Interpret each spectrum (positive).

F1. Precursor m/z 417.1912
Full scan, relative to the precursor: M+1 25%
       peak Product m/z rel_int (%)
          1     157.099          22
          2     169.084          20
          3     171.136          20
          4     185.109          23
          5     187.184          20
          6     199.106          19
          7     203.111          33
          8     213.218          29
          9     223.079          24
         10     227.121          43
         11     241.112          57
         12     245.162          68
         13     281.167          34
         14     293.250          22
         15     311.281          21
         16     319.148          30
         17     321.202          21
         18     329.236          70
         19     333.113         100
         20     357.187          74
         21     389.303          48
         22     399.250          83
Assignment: No confident formula. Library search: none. Observed at 76.0 min. Collision energy 35.

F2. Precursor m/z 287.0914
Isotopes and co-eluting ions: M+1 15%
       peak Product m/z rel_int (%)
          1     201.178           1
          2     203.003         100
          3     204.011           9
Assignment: Best ion formula, uncertain: C16H15O5+. A better scan would help confirm this. Some main peaks are unassigned, so the spectrum may be mixed. Observed at 75.0 min. Collision energy 35.

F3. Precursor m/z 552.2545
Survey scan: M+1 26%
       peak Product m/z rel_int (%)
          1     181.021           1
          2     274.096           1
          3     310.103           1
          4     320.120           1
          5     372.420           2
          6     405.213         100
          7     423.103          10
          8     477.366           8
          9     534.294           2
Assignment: Formula candidates: C22H44NNaO11P+, score 0.51. Top candidate: [M+Na]+ of C22H44NO11P. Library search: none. Observed at 71.9 min. Collision energy 35.

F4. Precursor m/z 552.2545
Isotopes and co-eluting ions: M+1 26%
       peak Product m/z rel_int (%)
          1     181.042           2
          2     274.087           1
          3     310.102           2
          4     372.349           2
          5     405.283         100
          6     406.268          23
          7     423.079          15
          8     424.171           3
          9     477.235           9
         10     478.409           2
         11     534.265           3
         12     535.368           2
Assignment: Formula candidates: C22H44NNaO11P+, score 0.67. Top candidate: [M+Na]+ of C22H44NO11P. If C22H44NNaO11P+: main product ions: 406.268 C18H42NNaO5P+, 405.283 C21H41O7+. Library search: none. Observed at 71.9 min. Collision energy 35.

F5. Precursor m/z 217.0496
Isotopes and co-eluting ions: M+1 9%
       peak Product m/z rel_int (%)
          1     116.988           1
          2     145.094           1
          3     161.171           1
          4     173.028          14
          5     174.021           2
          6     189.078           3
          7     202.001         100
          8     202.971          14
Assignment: Composition C12H9O4+; not identified further. A better scan would help confirm this. Some main peaks are unassigned, so the spectrum may be mixed. Observed at 71.7 min. Collision energy 35.

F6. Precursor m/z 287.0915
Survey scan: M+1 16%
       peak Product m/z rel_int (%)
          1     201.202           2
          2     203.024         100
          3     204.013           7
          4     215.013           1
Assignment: Best ion formula, uncertain: C16H15O5+. A better scan would help confirm this. Some main peaks are unassigned, so the spectrum may be mixed. Observed at 75.5 min. Collision energy 35.

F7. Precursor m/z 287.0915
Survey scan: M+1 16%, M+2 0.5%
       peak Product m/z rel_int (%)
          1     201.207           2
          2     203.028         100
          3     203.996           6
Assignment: Best ion formula, uncertain: C16H15O5+. A better scan would help confirm this. Some main peaks are unassigned, so the spectrum may be mixed. Observed at 75.5 min. Collision energy 35.

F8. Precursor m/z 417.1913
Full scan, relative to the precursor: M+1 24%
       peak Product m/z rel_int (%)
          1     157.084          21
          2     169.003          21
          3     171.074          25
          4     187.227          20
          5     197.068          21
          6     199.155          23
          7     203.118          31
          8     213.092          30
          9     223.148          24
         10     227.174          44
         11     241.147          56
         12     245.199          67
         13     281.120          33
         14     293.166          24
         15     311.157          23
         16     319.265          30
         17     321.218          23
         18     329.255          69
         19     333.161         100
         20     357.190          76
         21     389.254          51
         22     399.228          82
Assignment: No confident formula. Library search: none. Observed at 76.4 min. Collision energy 35.

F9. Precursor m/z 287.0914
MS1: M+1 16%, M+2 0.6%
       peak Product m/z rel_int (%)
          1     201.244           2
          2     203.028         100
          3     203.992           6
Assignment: Best ion formula, uncertain: C16H15O5+. A better scan would help confirm this. Some main peaks are unassigned, so the spectrum may be mixed. Observed at 75.4 min. Collision energy 35.

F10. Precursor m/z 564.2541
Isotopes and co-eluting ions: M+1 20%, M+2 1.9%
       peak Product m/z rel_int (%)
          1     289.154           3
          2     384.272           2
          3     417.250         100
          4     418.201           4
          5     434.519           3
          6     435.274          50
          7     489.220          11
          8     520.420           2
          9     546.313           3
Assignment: Formula candidates: C23H44NNaO11P+, score 0.25. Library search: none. Observed at 71.6 min. Collision energy 35.

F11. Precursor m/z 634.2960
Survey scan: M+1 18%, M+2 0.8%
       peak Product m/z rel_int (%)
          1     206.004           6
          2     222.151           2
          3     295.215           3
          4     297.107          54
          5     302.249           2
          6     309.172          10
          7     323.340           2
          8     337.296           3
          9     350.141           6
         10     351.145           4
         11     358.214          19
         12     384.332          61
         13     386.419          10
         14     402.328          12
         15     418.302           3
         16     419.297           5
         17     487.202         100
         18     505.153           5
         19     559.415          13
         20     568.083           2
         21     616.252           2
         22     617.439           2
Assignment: No confident formula. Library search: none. Observed at 73.8 min. Collision energy 35.

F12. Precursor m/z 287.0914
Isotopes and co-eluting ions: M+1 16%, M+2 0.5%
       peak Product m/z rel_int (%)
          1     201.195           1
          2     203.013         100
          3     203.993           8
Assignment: Best ion formula, uncertain: C16H15O5+. Confidence 0.69. Observed at 75.1 min. Collision energy 35.

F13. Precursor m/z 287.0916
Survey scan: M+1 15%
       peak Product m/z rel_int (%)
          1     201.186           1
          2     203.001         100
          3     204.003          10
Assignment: Best ion formula, uncertain: C16H15O5+. A better scan would help confirm this. Some main peaks are unassigned, so the spectrum may be mixed. Observed at 75.0 min. Collision energy 35.

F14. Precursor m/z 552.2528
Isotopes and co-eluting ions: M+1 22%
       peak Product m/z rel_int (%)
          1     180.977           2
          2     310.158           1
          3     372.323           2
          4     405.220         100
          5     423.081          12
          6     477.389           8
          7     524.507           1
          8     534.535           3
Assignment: Formula candidates: C38H34NO3+, score 0.08. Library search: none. Observed at 72.8 min. Collision energy 35.

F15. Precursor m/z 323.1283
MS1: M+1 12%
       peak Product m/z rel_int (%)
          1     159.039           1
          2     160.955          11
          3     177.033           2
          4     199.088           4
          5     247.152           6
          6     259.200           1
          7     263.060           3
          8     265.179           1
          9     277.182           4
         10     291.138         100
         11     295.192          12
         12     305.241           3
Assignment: Formula candidates: C14H25KN2O2P+, score 0.10. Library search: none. Observed at 75.6 min. Collision energy 35.

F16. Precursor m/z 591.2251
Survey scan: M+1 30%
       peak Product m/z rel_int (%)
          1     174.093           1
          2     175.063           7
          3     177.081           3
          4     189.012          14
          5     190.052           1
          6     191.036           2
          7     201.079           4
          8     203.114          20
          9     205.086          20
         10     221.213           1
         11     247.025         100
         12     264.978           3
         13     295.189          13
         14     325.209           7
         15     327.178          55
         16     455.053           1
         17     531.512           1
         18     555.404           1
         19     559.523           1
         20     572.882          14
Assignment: No confident formula. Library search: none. Observed at 76.2 min. Collision energy 35.

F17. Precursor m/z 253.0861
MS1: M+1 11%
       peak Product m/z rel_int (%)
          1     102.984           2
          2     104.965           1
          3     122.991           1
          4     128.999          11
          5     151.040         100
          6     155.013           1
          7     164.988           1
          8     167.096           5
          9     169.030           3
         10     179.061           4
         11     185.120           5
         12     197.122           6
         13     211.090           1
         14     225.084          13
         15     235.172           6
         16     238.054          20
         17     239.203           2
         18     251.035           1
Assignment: Formula candidates: C16H13O3+, score 0.17. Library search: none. Observed at 74.4 min. Collision energy 35.

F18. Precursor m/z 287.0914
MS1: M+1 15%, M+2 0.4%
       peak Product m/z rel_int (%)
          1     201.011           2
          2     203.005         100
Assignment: Best ion formula, uncertain: C16H15O5+. A better scan would help confirm this. Some main peaks are unassigned, so the spectrum may be mixed. Observed at 74.9 min. Collision energy 35.

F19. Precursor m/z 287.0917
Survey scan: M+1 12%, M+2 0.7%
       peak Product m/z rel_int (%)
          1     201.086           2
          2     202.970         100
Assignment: Best ion formula, uncertain: C16H15O5+. A better scan would help confirm this. Some main peaks are unassigned, so the spectrum may be mixed. Observed at 74.9 min. Collision energy 35.

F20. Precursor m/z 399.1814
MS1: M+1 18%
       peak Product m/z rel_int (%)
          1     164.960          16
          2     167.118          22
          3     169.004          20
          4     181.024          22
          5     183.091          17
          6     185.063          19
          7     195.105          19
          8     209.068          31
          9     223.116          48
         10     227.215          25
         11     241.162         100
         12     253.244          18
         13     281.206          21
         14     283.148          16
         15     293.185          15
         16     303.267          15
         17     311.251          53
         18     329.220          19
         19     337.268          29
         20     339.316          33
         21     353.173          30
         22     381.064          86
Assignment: No confident formula. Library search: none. Observed at 76.1 min. Collision energy 35.

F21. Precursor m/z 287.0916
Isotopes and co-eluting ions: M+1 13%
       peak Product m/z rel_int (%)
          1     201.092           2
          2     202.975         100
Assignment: Best ion formula, uncertain: C16H15O5+. A better scan would help confirm this. Some main peaks are unassigned, so the spectrum may be mixed. Observed at 74.9 min. Collision energy 35.

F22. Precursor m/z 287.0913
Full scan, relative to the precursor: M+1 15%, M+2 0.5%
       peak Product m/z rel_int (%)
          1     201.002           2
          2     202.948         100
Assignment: Best ion formula, uncertain: C16H15O5+. A better scan would help confirm this. Some main peaks are unassigned, so the spectrum may be mixed. Observed at 75.3 min. Collision energy 35.

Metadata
Listed for the study as a whole: Petroselinum crispum, blank sample
Acquired on: LTQ-FT (Thermo Fisher Scientific)
Run details: treatment: cultivation shelf grown, 34S labeled; tissue: root; cultivar: Paramount; organism: Petroselinum crispum
Study: LC-MS analysis of parsley
Repository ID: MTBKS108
